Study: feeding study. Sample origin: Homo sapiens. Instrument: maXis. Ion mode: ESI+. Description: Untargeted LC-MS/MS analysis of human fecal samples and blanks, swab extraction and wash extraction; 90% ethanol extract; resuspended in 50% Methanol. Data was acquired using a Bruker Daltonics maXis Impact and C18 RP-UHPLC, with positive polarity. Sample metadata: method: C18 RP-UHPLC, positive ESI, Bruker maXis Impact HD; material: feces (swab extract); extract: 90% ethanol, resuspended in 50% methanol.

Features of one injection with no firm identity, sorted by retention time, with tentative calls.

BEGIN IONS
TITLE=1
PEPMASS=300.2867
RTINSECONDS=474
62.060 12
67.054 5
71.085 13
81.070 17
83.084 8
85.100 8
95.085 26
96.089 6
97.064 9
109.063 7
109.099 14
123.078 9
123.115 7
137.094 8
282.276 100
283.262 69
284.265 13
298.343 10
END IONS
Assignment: [M+H]+ of C18H37NO2; a weak lead is Palmitoylethanolamide, CCCCCCCCCCCCCCCC(=O)NCCO or something close to it. A better scan would help confirm this. Confidence 0.59.
Chance of each structure for C18H37NO2 [M+H]+: Palmitoylethanolamide, CCCCCCCCCCCCCCCC(=O)NCCO (0.28) | something else (0.72)
Peak formulas, by exact mass: 62.060 C2H8NO+ | 67.054 C5H7+ | 71.085 C5H11+ | 81.070 C6H9+ | 83.084 C6H11+ | 85.100 C6H13+ | 95.085 C7H11+ | 97.064 C6H9O+ | 109.063 C7H9O+ (C11H29NO lost) | 109.099 C8H13+ (C10H25NO2 lost) | 123.115 C9H15+ (C9H23NO2 lost) | 282.276 C18H36NO+ (H2O lost) | 283.262 C18H35O2+ (NH3 lost)

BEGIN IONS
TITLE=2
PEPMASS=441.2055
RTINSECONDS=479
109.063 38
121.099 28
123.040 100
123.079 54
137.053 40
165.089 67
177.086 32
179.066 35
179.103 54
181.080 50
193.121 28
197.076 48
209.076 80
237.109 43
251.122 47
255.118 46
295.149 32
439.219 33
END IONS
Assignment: Likely formula C20H34O9 ([M+Na]+, ion C20H34NaO9+). A better scan would help confirm this. Confidence 0.71.
Peak formulas, by exact mass: 123.040 C5H8NaO2+ | 177.086 C9H14NaO2+ | 179.066 C8H12NaO3+ | 179.103 C9H16NaO2+ | 209.076 C9H14NaO4+ | 237.109 C11H18NaO4+ | 251.122 C12H20NaO4+ (C8H14O5 lost) | 255.118 C11H20NaO5+ (C9H14O4 lost) | 295.149 C14H24NaO5+ (C6H10O4 lost)

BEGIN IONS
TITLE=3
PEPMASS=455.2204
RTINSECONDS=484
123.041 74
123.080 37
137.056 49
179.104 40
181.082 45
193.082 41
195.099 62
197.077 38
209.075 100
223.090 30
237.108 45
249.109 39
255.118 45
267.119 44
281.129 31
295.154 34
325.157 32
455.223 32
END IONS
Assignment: Likely formula C21H36O9 ([M+Na]+, ion C21H36NaO9+). A better scan would help confirm this. Confidence 0.82.
Peak formulas, by exact mass: 123.041 C5H8NaO2+ | 123.080 C8H11O+ | 137.056 C6H10NaO2+ | 179.104 C9H16NaO2+ | 181.082 C8H14NaO3+ | 193.082 C9H14NaO3+ | 197.077 C8H14NaO4+ | 237.108 C11H18NaO4+ | 255.118 C11H20NaO5+ | 267.119 C12H20NaO5+ (C9H16O4 lost) | 455.223 C21H36NaO9+ (precursor)

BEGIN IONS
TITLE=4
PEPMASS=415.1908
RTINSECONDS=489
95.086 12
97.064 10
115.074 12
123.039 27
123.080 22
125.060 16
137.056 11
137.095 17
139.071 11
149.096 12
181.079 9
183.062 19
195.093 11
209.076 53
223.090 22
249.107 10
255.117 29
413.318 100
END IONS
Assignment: Fragments with one fitting formula: 95.086 C7H11+. No formula scored well. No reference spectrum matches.

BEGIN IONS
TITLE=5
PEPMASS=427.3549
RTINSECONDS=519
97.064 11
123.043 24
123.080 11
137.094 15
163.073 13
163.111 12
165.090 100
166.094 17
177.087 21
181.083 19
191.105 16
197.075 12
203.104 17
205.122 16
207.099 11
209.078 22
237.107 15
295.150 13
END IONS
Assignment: Ion formula probably C29H47O2+. Confidence 0.56.
Peak formulas, by exact mass: 97.064 C6H9O+ | 123.043 C7H7O2+ | 123.080 C8H11O+ | 137.094 C9H13O+ | 163.111 C11H15O+ | 165.090 C10H13O2+ | 191.105 C12H15O2+ | 203.104 C13H15O2+ | 205.122 C13H17O2+

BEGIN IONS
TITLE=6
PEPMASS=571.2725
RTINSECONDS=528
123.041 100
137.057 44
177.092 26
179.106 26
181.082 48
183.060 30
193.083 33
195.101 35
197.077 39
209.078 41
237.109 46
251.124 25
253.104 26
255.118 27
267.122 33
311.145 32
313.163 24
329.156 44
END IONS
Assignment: Candidate ion formulas, none certain: C26H44NaO12+, score 0.10. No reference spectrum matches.

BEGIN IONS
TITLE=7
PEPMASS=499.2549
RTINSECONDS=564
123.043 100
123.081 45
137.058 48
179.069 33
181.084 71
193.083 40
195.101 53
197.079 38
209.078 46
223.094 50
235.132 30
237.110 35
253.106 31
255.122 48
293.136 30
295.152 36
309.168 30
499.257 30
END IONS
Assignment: Candidate ion formulas, none certain: C25H39O10+, score 0.16. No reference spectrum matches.

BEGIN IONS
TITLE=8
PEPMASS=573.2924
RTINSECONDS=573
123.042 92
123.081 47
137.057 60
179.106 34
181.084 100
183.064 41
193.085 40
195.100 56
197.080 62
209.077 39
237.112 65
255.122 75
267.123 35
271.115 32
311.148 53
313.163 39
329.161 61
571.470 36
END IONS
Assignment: Fragments with one fitting formula: 123.081 C8H11O+. No formula scored well. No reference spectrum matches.

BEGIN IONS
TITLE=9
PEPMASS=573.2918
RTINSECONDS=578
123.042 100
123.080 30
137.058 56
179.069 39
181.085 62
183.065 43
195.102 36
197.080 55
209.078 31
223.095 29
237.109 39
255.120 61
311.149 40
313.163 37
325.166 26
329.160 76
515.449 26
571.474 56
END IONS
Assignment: Candidate ion formulas, none certain: C28H45O12+, score 0.19. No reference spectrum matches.

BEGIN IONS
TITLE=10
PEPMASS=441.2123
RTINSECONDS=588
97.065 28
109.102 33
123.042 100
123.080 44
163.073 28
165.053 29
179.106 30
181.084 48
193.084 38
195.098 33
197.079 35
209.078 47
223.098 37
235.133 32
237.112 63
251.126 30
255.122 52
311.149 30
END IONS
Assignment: Fragments with one fitting formula: 109.102 C8H13+. No formula scored well. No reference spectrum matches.

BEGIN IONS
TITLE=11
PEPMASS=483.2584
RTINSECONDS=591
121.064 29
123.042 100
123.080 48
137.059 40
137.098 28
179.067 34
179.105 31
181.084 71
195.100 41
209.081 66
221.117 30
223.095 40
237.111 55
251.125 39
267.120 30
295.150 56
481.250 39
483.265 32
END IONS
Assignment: No formula scored well. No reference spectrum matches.

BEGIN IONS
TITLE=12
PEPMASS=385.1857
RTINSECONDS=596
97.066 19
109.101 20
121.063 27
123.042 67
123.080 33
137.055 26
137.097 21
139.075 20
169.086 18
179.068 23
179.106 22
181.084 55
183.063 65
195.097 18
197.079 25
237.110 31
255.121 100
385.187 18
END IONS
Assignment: Fragments with one fitting formula: 137.097 C9H13O+, 97.066 C6H9O+. Candidate ion formulas, none certain: C20H25N4O4+, score 0.27. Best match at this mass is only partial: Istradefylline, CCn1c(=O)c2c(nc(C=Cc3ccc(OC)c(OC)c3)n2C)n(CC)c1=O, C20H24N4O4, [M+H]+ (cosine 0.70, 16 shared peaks).

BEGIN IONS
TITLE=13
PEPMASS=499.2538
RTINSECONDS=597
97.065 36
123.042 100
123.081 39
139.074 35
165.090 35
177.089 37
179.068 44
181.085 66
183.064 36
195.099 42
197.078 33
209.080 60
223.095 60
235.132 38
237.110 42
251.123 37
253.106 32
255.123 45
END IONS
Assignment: No formula scored well. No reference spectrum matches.

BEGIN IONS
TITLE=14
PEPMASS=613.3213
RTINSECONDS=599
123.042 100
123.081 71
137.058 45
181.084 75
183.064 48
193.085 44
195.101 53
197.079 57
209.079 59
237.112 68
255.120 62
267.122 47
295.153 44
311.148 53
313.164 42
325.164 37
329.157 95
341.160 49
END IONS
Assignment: Candidate ion formulas, none certain: C31H49O12+, score 0.18. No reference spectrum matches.

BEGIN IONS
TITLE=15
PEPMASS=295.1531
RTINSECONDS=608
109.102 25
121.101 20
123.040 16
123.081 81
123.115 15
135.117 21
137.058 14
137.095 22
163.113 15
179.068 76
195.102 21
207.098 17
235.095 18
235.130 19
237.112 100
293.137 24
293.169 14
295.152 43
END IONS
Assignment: Ion formula probably C14H24NaO5+. A better scan would help confirm this. Confidence 0.66.
Peak formulas, by exact mass: 109.102 C8H13+ (C6H11NaO5 lost) | 121.101 C9H13+ (C5H11NaO5 lost) | 123.040 C5H8NaO2+ (C9H16O3 lost) | 123.081 C8H11O+ (C6H13NaO4 lost) | 135.117 C10H15+ (C4H9NaO5 lost) | 137.095 C9H13O+ (C5H11NaO4 lost) | 179.068 C8H12NaO3+ (C6H12O2 lost) | 195.102 C11H15O3+ (C3H9NaO2 lost) | 207.098 C10H16NaO3+ (C4H8O2 lost) | 235.095 C11H16NaO4+ (C3H8O lost) | 235.130 C12H20NaO3+ (C2H4O2 lost) | 295.152 C14H24NaO5+ (precursor)

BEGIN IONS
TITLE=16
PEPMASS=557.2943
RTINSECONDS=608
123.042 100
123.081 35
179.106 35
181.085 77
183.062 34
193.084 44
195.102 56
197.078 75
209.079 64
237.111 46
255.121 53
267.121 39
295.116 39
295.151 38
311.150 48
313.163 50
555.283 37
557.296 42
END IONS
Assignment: Candidate ion formulas, none certain: C28H45O11+, score 0.28. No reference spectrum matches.

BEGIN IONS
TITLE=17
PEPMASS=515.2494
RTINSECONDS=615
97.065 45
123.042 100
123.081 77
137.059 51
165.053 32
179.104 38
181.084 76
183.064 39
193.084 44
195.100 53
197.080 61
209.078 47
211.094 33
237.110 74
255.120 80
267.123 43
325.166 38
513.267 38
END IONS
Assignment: Candidate ion formulas, none certain: C25H39O11+, score 0.14. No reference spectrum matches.

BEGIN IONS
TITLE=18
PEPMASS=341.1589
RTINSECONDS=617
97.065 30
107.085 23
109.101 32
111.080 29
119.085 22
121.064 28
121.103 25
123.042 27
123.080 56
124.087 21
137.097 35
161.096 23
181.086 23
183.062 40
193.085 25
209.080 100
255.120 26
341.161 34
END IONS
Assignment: Ion formula probably C17H25O7+. A better scan would help confirm this. Confidence 0.70.
Peak formulas, by exact mass: 97.065 C6H9O+ | 107.085 C8H11+ | 109.101 C8H13+ | 111.080 C7H11O+ | 119.085 C9H11+ | 121.064 C8H9O+ | 123.080 C8H11O+ | 137.097 C9H13O+ | 161.096 C11H13O+ (C6H12O6 lost) | 181.086 C10H13O3+ (C7H12O4 lost) | 193.085 C11H13O3+ (C6H12O4 lost) | 209.080 C11H13O4+ (C6H12O3 lost) | 255.120 C13H19O5+ (C4H6O2 lost) | 341.161 C17H25O7+ (precursor)

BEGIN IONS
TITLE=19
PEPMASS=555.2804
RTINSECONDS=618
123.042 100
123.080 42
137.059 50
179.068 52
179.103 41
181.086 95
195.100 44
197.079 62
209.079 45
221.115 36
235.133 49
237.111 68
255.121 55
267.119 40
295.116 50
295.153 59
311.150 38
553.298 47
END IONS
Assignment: Candidate ion formulas, none certain: C28H43O11+, score 0.18. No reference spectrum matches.

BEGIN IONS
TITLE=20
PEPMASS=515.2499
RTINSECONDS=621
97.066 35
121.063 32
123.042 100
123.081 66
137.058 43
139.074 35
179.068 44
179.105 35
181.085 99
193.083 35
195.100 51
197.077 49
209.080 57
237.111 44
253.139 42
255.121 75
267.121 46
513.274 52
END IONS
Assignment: Ion formula probably C21H35N6O9+. The call may need more than this one scan. Confidence 0.67.
Peak formulas, by exact mass: 97.066 C6H9O+ | 123.081 C8H11O+ | 181.085 C10H13O3+

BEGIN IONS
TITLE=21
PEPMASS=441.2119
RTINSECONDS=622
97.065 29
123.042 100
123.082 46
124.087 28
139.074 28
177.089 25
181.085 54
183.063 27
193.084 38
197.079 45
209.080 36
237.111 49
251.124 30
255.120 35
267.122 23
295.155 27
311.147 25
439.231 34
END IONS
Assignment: Ion formula probably C20H34NaO9+. A better scan would help confirm this. Confidence 0.79.
Peak formulas, by exact mass: 97.065 C6H9O+ | 251.124 C12H20NaO4+ (C8H14O5 lost) | 295.155 C16H23O5+ (C4H11NaO4 lost)

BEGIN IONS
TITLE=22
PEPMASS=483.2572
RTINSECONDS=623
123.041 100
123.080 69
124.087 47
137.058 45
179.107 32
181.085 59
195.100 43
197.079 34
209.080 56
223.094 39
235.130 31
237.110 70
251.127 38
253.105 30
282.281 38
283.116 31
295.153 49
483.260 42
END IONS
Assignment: No formula scored well. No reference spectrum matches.

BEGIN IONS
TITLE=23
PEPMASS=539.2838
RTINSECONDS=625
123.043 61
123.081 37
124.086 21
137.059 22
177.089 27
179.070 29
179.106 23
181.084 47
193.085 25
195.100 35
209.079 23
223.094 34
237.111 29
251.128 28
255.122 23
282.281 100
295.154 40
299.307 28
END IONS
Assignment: No formula scored well. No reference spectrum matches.

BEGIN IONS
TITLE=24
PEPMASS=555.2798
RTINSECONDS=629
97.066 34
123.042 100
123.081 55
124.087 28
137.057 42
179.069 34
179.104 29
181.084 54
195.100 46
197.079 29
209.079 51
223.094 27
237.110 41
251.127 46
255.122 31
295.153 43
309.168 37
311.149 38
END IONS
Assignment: Candidate ion formulas, none certain: C28H43O11+, score 0.40. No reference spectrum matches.

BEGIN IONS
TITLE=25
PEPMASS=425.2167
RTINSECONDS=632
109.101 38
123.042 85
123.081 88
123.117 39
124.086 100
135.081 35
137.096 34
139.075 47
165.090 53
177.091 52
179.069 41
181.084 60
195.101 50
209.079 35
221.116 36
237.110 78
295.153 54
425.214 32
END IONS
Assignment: Likely formula C20H34O8 ([M+Na]+, ion C20H34NaO8+). A better scan would help confirm this. Confidence 0.72.
Peak formulas, by exact mass: 109.101 C8H13+ | 123.042 C5H8NaO2+ | 123.081 C8H11O+ | 123.117 C9H15+ | 135.081 C9H11O+ | 137.096 C9H13O+ | 139.075 C8H11O2+ | 165.090 C10H13O2+ | 177.091 C11H13O2+ | 195.101 C11H15O3+ | 425.214 C20H34NaO8+ (precursor)
